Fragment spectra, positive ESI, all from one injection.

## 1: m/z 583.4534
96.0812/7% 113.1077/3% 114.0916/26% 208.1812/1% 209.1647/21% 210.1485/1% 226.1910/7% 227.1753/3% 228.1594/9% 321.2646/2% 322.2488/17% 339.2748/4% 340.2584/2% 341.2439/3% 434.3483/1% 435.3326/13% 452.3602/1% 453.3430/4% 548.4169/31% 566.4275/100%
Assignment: Likely formula C30H55N5O5 ([M+NH4]+, ion C30H59N6O5+). Confidence 0.73. Observed at 287 s.
Annotated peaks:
- 566.4275: C30H56N5O5+ loss of NH3
- 548.4169: C30H54N5O4+ loss of H2O + NH3
- 453.3430: C24H45N4O4+
- 435.3326: C24H43N4O3+
- 228.1594: C12H22NO3+
- 209.1647: C12H21N2O+
- 114.0916: C6H12NO+
- 96.0812: C6H10N+
Possible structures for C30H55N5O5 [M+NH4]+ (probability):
- O=C1CCCCCNC(=O)CCCCCNC(=O)CCCCCNC(=O)CCCCCNC(=O)CCCCCN1 49%
- not listed 51%

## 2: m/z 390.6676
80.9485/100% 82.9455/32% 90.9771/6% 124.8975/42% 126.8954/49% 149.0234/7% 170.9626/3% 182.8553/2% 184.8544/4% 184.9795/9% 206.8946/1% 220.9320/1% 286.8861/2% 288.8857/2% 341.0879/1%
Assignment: Likely inorganic or metal-containing ion. Confidence 0.80. Observed at 51 s.

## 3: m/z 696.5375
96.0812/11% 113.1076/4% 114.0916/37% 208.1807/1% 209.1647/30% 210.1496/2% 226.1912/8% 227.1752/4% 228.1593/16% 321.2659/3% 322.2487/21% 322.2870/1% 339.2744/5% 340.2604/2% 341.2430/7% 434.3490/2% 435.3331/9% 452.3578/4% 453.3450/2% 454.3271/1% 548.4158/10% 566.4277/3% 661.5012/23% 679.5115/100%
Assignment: [M+NH4]+ of C36H66N6O6; best candidate, uncertain: O=C1CCCCCNC(=O)CCCCCNC(=O)CCCCCNC(=O)CCCCCNC(=O)CCCCCNC(=O)CCCCCN1. Confidence 0.58. Observed at 307 s.
Annotated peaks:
- 679.5115: C36H67N6O6+ loss of NH3
- 661.5012: C36H65N6O5+ loss of H2O + NH3
- 548.4158: C25H54N7O6+
- 228.1593: C12H22NO3+
- 227.1752: C12H23N2O2+
- 226.1912: C12H24N3O+
- 209.1647: C12H21N2O+
- 114.0916: C6H12NO+
- 96.0812: C6H10N+
Possible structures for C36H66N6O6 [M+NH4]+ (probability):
- O=C1CCCCCNC(=O)CCCCCNC(=O)CCCCCNC(=O)CCCCCNC(=O)CCCCCNC(=O)CCCCCN1 58%
- not listed 42%

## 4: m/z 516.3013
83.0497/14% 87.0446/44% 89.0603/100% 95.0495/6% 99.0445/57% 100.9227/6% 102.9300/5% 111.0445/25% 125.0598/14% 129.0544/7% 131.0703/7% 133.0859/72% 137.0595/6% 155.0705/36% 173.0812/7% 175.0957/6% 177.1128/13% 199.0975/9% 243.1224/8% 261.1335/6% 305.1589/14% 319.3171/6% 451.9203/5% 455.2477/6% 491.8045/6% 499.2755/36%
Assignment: Best ion formula, uncertain: C22H46NO12+. Confidence 0.69. Observed at 235 s.
Annotated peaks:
- 499.2755: C22H43O12+ loss of NH3
- 261.1335: C12H21O6+
- 243.1224: C12H19O5+
- 199.0975: C10H15O4+
- 177.1128: C8H17O4+
- 173.0812: C8H13O4+
- 155.0705: C8H11O3+
- 137.0595: C8H9O2+
- 133.0859: C6H13O3+
- 131.0703: C6H11O3+
- 129.0544: C6H9O3+
- 125.0598: C7H9O2+
- 111.0445: C6H7O2+
- 99.0445: C5H7O2+
- 95.0495: C6H7O+
- 89.0603: C4H9O2+
- 87.0446: C4H7O2+
- 83.0497: C5H7O+
Possible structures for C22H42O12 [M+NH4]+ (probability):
- OCCOCCOCCOCCOC1COC2C(OCCOCCOCCOCCO)COC12 28%
- O=C(CCCCC(=O)OCCOCCOCCOCCO)OCCOCCOCCOCCO 6%
- OCCOCCOCCOCCOCCOC1COC2C(OCCOCCOCCO)COC12 (in silico) 3%
- not listed 63%

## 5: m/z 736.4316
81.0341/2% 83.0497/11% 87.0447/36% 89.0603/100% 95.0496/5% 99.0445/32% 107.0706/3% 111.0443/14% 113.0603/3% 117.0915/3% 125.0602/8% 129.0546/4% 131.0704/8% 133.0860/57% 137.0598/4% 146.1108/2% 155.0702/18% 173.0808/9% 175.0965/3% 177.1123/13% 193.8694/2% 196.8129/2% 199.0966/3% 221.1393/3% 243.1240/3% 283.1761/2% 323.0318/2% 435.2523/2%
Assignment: Likely formula C32H62O17 ([M+NH4]+, ion C32H66NO17+). Confidence 0.87. Observed at 286 s.
Annotated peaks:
- 177.1123: C8H17O4+
- 173.0808: C8H13O4+
- 155.0702: C8H11O3+
- 137.0598: C8H9O2+
- 133.0860: C6H13O3+
- 131.0704: C6H11O3+
- 129.0546: C6H9O3+
- 125.0602: C7H9O2+
- 111.0443: C6H7O2+
- 99.0445: C5H7O2+
- 95.0496: C6H7O+
- 89.0603: C4H9O2+
- 87.0447: C4H7O2+
- 83.0497: C5H7O+
Possible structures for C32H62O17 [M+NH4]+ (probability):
- OCCOCCOCCOCCOCCOCCOCCOC1COC2C(OCCOCCOCCOCCOCCOCCO)COC12 (in silico) 12%
- not listed 88%

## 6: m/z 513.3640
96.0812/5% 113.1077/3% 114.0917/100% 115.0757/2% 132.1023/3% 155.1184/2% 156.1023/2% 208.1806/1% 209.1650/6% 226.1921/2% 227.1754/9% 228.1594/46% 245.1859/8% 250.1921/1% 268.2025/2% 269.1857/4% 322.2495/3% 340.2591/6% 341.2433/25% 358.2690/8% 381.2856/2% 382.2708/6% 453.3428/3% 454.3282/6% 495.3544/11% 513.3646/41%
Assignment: Best ion formula, uncertain: C26H49N4O6+. Confidence 0.74. Observed at 288 s.
Annotated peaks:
- 513.3646: C26H49N4O6+ precursor
- 495.3544: C26H47N4O5+ loss of H2O
- 454.3282: C24H44N3O5+ loss of C2H5NO
- 382.2708: C20H36N3O4+
- 341.2433: C18H33N2O4+
- 340.2591: C18H34N3O3+
- 245.1859: C12H25N2O3+
- 228.1594: C12H22NO3+
- 227.1754: C12H23N2O2+
- 209.1650: C12H21N2O+
- 114.0917: C6H12NO+
- 96.0812: C6H10N+
Possible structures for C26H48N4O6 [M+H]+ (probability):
- CCCCNC(=O)CCC(=O)NCCCCCC(=O)NCCCCCC(=O)NCCCCCC(=O)O (in silico) 7%
- CC(=O)NCCCCCC(=O)NCCCCCC(=O)NCCCCCC(=O)NCCCCCC(=O)O 5%
- not listed 88%

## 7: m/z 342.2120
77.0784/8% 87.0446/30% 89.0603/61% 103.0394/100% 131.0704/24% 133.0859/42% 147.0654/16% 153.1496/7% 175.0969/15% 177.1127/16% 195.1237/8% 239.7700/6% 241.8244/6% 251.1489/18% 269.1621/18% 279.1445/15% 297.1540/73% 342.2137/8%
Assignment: [M+NH4]+ of C14H28O8; a weak lead is CCOC(=O)COCCOCCOCCOCCOCCO or something close to it. Confidence 0.51. Observed at 180 s.
Annotated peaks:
- 342.2137: C14H32NO8+ precursor
- 279.1445: C12H23O7+ loss of C2H9NO
- 269.1621: C14H23NO4+•
- 251.1489: C11H23O6+ loss of C3H9NO2
- 195.1237: C8H19O5+
- 177.1127: C8H17O4+
- 175.0969: C8H15O4+
- 147.0654: C6H11O4+
- 133.0859: C6H13O3+
- 131.0704: C6H11O3+
- 103.0394: C4H7O3+
- 89.0603: C4H9O2+
- 87.0446: C4H7O2+
Possible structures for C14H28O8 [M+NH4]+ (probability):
- CCOC(=O)COCCOCCOCCOCCOCCO 42%
- not listed 58%

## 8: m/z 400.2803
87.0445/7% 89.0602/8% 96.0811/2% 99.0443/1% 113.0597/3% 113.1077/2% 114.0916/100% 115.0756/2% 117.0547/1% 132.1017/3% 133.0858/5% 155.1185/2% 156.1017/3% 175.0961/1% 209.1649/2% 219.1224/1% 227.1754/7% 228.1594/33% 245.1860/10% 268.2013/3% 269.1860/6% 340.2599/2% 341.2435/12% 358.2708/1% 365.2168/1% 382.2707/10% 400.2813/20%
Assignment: [M+H]+ of C20H37N3O5; best candidate, uncertain: 6-[6-(6-acetamidohexanoylamino)hexanoylamino]hexanoic acid, CC(=O)NCCCCCC(=O)NCCCCCC(=O)NCCCCCC(=O)O. Likely class: Fatty Acyls. Confidence 0.55. Observed at 264 s.
Annotated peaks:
- 400.2813: C20H38N3O5+ precursor
- 382.2707: C20H36N3O4+ loss of H2O
- 341.2435: C18H33N2O4+ loss of C2H5NO
- 269.1860: C14H25N2O3+
- 245.1860: C12H25N2O3+
- 228.1594: C12H22NO3+
- 227.1754: C12H23N2O2+
- 114.0916: C6H12NO+
- 87.0445: C4H7O2+
Possible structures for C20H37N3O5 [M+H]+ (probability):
- 6-[6-(6-acetamidohexanoylamino)hexanoylamino]hexanoic acid, CC(=O)NCCCCCC(=O)NCCCCCC(=O)NCCCCCC(=O)O 55%
- not listed 45%

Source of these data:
Source given for the study: environmental samples
Acquired on: Q Exactive
Preparation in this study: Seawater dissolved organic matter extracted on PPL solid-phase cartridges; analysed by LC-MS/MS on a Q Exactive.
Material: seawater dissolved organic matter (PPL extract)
Setting: coastal survey (MBHUI)
Extract: PPL solid phase extraction
Study: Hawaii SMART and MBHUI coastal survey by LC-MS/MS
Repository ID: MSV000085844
